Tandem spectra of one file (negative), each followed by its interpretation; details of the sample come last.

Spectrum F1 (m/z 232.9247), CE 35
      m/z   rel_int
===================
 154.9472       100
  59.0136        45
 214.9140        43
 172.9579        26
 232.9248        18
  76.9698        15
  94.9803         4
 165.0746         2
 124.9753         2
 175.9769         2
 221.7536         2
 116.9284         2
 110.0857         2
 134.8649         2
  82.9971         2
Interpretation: Reads as inorganic or metal-containing ion. tR 9.8 min.

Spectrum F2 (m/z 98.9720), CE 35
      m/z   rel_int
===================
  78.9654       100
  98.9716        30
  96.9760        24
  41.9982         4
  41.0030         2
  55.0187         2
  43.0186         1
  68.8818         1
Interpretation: Reads as inorganic or metal-containing ion. tR 9.8 min.

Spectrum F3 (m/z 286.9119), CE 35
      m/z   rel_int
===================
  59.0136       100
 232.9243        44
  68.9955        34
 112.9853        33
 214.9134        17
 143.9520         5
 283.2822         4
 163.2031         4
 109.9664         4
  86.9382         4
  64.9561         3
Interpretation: Reads as inorganic or metal-containing ion. tR 9.8 min.

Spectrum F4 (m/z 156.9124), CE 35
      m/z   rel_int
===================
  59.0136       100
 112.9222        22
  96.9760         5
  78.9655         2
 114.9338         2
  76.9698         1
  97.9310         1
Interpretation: No formula scored well. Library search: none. The spectrum may be mixed. tR 9.8 min.

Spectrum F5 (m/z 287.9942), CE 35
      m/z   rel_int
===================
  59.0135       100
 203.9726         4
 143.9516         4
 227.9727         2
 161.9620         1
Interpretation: By mass alone: 59.0135 C2H3O2-. Ranked ion formulas (unconfirmed): C8H8N3O5P2- 0.09. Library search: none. tR 9.9 min.

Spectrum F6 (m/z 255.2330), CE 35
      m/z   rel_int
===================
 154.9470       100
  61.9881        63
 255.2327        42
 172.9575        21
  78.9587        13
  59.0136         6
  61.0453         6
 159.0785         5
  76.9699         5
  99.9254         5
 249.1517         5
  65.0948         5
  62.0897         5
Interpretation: Ion formula probably C16H31O2-. Much of the strong signal is not assigned to this ion. The spectrum may be mixed. tR 9.8 min.

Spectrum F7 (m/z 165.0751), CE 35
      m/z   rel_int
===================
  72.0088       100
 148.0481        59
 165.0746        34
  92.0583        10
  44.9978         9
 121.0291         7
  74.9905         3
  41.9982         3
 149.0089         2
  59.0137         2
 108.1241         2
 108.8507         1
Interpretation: [M-H]- of C9H11NO2, probably Phenylalanine, NC(Cc1ccccc1)C(=O)O. What was isolated is the M+1 isotope of that ion. tR 9.8 min.

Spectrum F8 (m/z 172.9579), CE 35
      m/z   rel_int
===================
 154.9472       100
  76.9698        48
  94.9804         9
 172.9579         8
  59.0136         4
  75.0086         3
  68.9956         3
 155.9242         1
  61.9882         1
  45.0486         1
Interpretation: Reads as inorganic or metal-containing ion. tR 9.8 min.

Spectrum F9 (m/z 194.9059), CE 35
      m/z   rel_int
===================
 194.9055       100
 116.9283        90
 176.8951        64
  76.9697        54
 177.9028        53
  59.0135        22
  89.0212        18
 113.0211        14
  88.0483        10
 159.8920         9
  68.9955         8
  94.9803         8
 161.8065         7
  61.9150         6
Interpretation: Neutral losses: H2O to 176.8951. No formula scored well. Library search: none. tR 9.8 min.

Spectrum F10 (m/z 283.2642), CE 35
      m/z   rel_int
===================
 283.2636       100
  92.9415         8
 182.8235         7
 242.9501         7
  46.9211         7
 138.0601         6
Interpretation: Ion formula probably C18H35O2-. tR 9.9 min.

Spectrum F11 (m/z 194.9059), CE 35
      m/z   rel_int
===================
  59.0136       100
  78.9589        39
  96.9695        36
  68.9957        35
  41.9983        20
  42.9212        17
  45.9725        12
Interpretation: Likely iron adduct ion: FeC2H3O5S-. A better scan would help confirm this. tR 9.9 min.

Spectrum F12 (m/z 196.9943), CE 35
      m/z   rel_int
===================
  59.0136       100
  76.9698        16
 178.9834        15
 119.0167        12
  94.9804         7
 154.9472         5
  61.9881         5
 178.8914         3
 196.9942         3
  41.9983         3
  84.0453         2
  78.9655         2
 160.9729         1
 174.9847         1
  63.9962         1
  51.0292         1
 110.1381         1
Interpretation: Neutral losses: H2O to 178.9834. Ranked ion formulas (unconfirmed): C5H9O4S2- 0.59. Top candidate: [M-H]- of C5H10O4S2. Under C5H9O4S2-: peaks explained: 178.9834 C5H7O3S2-, 154.9472 C2H3O4S2-, 119.0167 C4H7O2S-, 94.9804 CH3O3S-, 76.9698 CHO2S-, 59.0136 C2H3O2-. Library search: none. tR 9.8 min.

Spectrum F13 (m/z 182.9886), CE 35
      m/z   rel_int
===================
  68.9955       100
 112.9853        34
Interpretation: Ion formula C3HF6O2-; adduct and structure open. Likely class: Organooxygen compounds. A better scan would help confirm this. tR 9.9 min.
Peaks: 112.9853: C2F3O2- (CHF3 lost) | 68.9955: CF3- (C2HF3O2 lost)

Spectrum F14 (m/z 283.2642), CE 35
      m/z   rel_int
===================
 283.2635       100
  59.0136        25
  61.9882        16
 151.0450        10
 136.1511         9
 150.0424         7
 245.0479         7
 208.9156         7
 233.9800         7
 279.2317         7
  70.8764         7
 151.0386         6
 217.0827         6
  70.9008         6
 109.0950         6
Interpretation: Ion formula C18H35O2-; adduct and structure open. tR 9.8 min.

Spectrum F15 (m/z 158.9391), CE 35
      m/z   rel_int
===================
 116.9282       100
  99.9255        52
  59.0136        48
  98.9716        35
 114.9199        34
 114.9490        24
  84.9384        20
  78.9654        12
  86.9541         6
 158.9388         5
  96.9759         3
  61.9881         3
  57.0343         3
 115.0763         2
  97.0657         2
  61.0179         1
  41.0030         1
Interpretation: Reads as inorganic or metal-containing ion. tR 9.8 min.

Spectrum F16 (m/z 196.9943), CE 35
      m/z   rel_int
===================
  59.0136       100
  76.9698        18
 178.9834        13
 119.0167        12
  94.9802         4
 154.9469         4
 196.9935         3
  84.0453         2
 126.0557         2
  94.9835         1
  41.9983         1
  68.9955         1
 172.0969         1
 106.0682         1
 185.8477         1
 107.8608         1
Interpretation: Neutral losses: H2O to 178.9834. Ranked ion formulas (unconfirmed): C5H9O4S2- 0.66. Top candidate: [M-H]- of C5H10O4S2. Under C5H9O4S2-: peaks explained: 178.9834 C5H7O3S2-, 154.9469 C2H3O4S2-, 119.0167 C4H7O2S-, 94.9802 CH3O3S-, 76.9698 CHO2S-, 59.0136 C2H3O2-. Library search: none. tR 9.9 min.

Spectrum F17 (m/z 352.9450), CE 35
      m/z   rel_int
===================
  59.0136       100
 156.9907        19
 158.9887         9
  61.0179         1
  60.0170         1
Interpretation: Likely salt cluster ion: C6H12O10PK2-. tR 9.9 min.

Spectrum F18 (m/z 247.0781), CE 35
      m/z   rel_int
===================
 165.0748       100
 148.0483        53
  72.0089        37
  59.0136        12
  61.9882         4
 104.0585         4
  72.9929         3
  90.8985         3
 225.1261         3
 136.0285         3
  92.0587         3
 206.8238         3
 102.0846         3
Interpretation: By mass alone: 59.0136 C2H3O2-. No formula scored well. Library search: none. tR 9.8 min.

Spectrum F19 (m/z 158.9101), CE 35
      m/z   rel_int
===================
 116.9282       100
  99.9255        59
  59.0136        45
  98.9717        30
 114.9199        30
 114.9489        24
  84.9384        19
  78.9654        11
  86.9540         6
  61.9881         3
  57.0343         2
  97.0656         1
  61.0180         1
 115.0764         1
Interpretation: Reads as inorganic or metal-containing ion. The spectrum may be mixed. tR 9.8 min.

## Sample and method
Species: Homo sapiens
Acquired on: Thermo Orbitrap Fusion Lumos Tribrid
Study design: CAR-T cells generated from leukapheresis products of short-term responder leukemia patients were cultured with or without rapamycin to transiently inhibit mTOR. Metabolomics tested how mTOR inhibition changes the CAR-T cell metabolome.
Preparation in this study: Metabolomics by HILIC and reversed-phase LC-MS on Orbitrap Fusion Lumos, positive and negative ionization modes.
Material: CAR-T cells
Method: HILIC negative mode
Treatment: rapamycin (mTOR inhibitor)
Health: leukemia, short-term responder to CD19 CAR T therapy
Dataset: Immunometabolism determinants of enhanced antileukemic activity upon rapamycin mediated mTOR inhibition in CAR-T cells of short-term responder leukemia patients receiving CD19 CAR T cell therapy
